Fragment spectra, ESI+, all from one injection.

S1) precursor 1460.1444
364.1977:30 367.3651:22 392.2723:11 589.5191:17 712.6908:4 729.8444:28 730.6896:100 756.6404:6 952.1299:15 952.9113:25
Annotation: Ion formula probably C82H161N2O14P2+. Another ion of the same compound would help confirm this. Some main peaks are unassigned, so the spectrum may be mixed. Elutes at 23.2 min.

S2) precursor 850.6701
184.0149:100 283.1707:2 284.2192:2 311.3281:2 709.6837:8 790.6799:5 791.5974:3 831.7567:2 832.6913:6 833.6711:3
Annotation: Ion formula probably C50H93NO7P+. A better scan would help confirm this. Elutes at 23.2 min.

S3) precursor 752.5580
120.9666:59 145.9984:13[C2H6NNaO3P+] 164.0090:100[C2H8NNaO4P+] 250.2539:83[C17H32N+] 264.2696:82[C18H34N+] 307.3008:34[C21H39O+] 441.2395:26[C21H39NaO6P+] 589.5577:32[C39H73O3+] 611.5399:29[C39H72NaO3+] 709.5170:99[C39H75NaO7P+ (C2H5N lost)]
Annotation: C41H80NNaO7P+; most likely C41H80NO7P as [M+Na]+. No structure assigned. A better scan would help confirm this. Elutes at 23.3 min.

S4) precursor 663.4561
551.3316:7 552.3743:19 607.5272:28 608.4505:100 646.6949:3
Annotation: The ion is C42H64O4P+. A better scan would help confirm this. Some main peaks are unassigned, so the spectrum may be mixed. Elutes at 23.4 min.

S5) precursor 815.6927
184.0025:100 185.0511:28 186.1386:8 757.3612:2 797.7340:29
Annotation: Ion formula probably C47H94N2O6P+. What was isolated is the M+2 isotope of that ion. Elutes at 23.4 min.

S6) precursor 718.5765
327.2957:26 392.2935:100[C20H43NO4P+] 406.3398:3 699.7725:4 700.6486:17
Annotation: Probably PE O-35:1, C40H80NO7P, as [M+H]+. Elutes at 23.4 min.

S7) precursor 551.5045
123.0801:13[C8H11O+] 137.1167:11 151.1508:5 165.1582:5 211.1792:5 221.2466:12 239.2021:100[C15H27O2+] 267.2180:5 495.2890:40 533.4526:5
Annotation: The ion is C35H67O4+. A better scan would help confirm this. Elutes at 23.4 min.

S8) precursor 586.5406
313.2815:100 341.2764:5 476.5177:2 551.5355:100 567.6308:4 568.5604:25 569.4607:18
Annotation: Ion formula probably C35H72NO5+. Some main peaks are unassigned, so the spectrum may be mixed. Elutes at 23.5 min.

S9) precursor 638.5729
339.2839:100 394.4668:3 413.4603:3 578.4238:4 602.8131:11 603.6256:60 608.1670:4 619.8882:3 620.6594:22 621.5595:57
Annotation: Ion formula probably C39H76NO5+. Some main peaks are unassigned, so the spectrum may be mixed. Elutes at 23.5 min.

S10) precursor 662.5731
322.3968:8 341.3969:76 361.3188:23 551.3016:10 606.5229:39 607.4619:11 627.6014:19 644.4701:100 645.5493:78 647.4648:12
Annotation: Ion formula probably C41H76NO5+. A better scan would help confirm this. Some main peaks are unassigned, so the spectrum may be mixed. Elutes at 23.6 min.

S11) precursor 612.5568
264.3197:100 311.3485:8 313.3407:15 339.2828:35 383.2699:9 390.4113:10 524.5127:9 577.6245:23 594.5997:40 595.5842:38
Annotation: Ion formula probably C37H74NO5+. A better scan would help confirm this. Elutes at 23.6 min.

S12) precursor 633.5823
95.0859:36[C7H11+] 97.1015:25[C7H13+] 109.1016:29[C8H13+] 111.1173:14[C8H15+] 121.1017:10[C9H13+] 123.1174:17[C9H15+] 135.1174:10[C10H15+] 137.1330:8[C10H17+] 293.2852:13[C20H37O+] 633.5840:100[C41H77O4+ precursor]
Annotation: Ion formula probably C41H77O4+. Elutes at 23.6 min.

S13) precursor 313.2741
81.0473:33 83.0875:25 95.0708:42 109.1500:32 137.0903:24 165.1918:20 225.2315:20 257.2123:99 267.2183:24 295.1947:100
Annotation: Ion formula probably C19H37O3+. A better scan would help confirm this. Some main peaks are unassigned, so the spectrum may be mixed. Elutes at 23.6 min.

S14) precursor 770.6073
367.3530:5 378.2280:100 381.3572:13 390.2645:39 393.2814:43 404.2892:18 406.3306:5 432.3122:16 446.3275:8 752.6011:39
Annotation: The ion is C44H85NO7P+. A better scan would help confirm this. Elutes at 23.7 min.

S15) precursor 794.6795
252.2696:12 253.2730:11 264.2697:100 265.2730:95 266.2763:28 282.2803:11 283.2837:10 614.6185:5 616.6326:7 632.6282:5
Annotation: Ion formula probably C48H90NO7+. What was isolated is the M+2 isotope of that ion. Elutes at 23.7 min.

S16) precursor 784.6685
392.3535:70[C25H46NO2+] 393.3042:86[C27H39NO+•] 394.3138:36 420.3591:3 421.4821:5 422.4796:3 604.5540:13[C35H74NO6+] 622.5260:3 643.6644:60 766.6378:100
Annotation: Ion formula probably C46H90NO8+. A better scan would help confirm this. Elutes at 23.7 min.

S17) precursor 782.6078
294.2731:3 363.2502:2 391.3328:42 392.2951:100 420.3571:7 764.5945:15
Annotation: Ion formula probably C45H85NO7P+. Class: Glycerophospholipids. Elutes at 23.7 min.

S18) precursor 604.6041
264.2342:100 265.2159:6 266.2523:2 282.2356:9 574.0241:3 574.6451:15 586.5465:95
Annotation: The ion is C40H78NO2+. A better scan would help confirm this. Some main peaks are unassigned, so the spectrum may be mixed. Elutes at 23.7 min.

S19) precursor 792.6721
250.2540:3 252.2698:11[C17H34N+] 262.2541:29[C18H32N+] 264.2697:100[C18H34N+] 280.2647:3 282.2804:12[C18H36NO+] 612.6103:3 614.6260:5[C42H80NO+] 630.6211:3
Annotation: Probably HexCer 42:2;O2, C48H91NO8, as [M+H-H2O]+. Elutes at 23.8 min.

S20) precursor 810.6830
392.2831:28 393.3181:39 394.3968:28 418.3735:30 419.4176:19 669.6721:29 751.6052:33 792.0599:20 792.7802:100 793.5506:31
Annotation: Ion formula probably C48H92NO8+. A better scan would help confirm this. Elutes at 23.8 min.

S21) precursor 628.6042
250.2322:3 262.2294:94[C18H30O+•] 264.2373:6 280.2518:8 366.3262:4 598.6088:17 610.5715:100[C42H74O2+•]
Annotation: Tentatively the lipid Cer 42:3;O2 (C42H79NO3, [M+H-H2O]+). A better scan would help confirm this. Elutes at 23.8 min.

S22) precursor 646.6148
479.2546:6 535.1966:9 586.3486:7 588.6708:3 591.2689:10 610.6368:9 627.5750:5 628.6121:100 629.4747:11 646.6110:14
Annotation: Ion formula probably C42H80NO3+. A better scan would help confirm this. Elutes at 23.8 min.

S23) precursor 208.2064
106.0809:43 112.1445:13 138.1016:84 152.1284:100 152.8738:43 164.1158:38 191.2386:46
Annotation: Ion formula probably C14H26N+. Some main peaks are unassigned, so the spectrum may be mixed. Elutes at 23.8 min.

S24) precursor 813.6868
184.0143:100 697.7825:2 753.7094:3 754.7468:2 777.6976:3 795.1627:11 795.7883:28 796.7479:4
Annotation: [M+H]+ of SM 42:2;O2, C47H93N2O6P. A better scan would help confirm this. Elutes at 23.9 min.

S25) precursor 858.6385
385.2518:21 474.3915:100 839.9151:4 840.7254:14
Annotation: The ion is C51H89NO7P+. A better scan would help confirm this. Elutes at 23.9 min.

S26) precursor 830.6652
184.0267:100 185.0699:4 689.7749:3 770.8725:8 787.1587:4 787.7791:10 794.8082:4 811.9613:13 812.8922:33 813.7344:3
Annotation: Ion formula probably C47H93NO8P+. A better scan would help confirm this. Elutes at 24.0 min.

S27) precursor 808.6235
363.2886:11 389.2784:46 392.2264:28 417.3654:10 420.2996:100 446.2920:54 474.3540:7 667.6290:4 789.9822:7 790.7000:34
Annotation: The ion is C47H87NO7P+. A better scan would help confirm this. Elutes at 24.0 min.

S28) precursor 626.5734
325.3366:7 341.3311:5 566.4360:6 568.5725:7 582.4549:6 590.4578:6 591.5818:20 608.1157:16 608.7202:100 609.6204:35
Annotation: Ion formula probably C38H76NO5+. A better scan would help confirm this. Some main peaks are unassigned, so the spectrum may be mixed. Elutes at 24.0 min.

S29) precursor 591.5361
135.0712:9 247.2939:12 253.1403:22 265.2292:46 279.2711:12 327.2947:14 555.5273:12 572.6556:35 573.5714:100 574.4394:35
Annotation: The ion is C38H71O4+. A better scan would help confirm this. Some main peaks are unassigned, so the spectrum may be mixed. Elutes at 24.0 min.

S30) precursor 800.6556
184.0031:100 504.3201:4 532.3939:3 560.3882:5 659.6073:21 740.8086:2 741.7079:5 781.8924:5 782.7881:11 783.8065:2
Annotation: Ion formula probably C46H91NO7P+. A better scan would help confirm this. Elutes at 24.1 min.

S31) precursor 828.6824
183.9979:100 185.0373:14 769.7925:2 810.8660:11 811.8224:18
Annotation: Ion formula probably C48H95NO7P+. A better scan would help confirm this. Some main peaks are unassigned, so the spectrum may be mixed. Elutes at 24.1 min.

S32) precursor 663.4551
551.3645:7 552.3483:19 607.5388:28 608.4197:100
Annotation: The ion is C42H64O4P+. A better scan would help confirm this. Elutes at 24.1 min.

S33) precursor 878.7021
184.0019:100[C3H7NO6P+] 311.2964:26[C20H39O2+] 312.2851:23 313.3193:4 592.5118:4 737.6000:4 818.7541:3 859.8196:4 860.7922:9 861.8105:3
Annotation: C52H97NO7P+; most likely C52H98NO8P as [M+H-H2O]+. No structure assigned. Elutes at 24.1 min.

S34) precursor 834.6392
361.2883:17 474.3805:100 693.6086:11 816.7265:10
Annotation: The ion is C49H89NO7P+. A better scan would help confirm this. Elutes at 24.1 min.

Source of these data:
Species: Homo sapiens
Acquired on: LTQ Orbitrap Velos
Material: cells
Strain: HEK293T-ACE2
Time: 24 h
Treatment: SARS-CoV-2 infection (USA-WA1/2020)
Data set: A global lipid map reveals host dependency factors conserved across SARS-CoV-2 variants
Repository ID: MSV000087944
